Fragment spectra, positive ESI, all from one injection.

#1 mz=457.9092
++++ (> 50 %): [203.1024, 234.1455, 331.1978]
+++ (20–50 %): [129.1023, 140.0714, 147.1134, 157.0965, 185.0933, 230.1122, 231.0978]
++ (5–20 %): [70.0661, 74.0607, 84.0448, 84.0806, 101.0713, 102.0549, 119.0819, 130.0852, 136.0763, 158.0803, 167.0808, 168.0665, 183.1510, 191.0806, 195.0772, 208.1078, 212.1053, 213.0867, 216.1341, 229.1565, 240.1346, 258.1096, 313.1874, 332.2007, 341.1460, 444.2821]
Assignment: Low-mass fragments fit 168.0665 C8H10NO3+, 147.1134 C6H15N2O2+, 140.0714 C7H10NO2+, 119.0819 C4H11N2O2+, 102.0549 C4H8NO2+, 101.0713 C4H9N2O+, 84.0806 C5H10N+, 84.0448 C4H6NO+, 74.0607 C3H8NO+. No formula scored well. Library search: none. Observed at 2.4 min.

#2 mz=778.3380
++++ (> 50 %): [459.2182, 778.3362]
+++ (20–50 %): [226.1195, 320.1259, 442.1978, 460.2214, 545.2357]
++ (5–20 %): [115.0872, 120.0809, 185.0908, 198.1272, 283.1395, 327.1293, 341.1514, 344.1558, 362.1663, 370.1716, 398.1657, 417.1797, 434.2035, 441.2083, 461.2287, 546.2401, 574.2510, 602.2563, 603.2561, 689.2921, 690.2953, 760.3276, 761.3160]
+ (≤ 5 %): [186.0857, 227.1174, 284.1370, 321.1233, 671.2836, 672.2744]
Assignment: Low-mass fragments fit 115.0872 C5H11N2O+. No formula scored well. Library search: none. Observed at 2.4 min.

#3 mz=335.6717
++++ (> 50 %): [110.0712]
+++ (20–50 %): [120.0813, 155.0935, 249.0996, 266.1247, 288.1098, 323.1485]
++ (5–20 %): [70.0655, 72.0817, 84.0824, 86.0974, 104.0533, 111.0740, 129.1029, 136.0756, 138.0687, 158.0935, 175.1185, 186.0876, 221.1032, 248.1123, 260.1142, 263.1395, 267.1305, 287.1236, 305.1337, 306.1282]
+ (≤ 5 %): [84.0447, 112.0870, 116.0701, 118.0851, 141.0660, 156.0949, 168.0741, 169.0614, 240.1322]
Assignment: Low-mass fragments fit 110.0712 C5H8N3+, 70.0655 C4H8N+. No formula scored well. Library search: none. Observed at 2.6 min.

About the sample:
Source: Mus musculus
Instrument: impact
Study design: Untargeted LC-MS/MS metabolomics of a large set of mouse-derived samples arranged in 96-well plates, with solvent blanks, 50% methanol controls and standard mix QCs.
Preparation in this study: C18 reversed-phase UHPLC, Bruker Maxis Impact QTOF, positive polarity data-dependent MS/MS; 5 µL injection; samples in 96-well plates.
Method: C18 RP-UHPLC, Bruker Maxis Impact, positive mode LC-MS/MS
Keywords: GNPS, Metabolomics, mus musculus
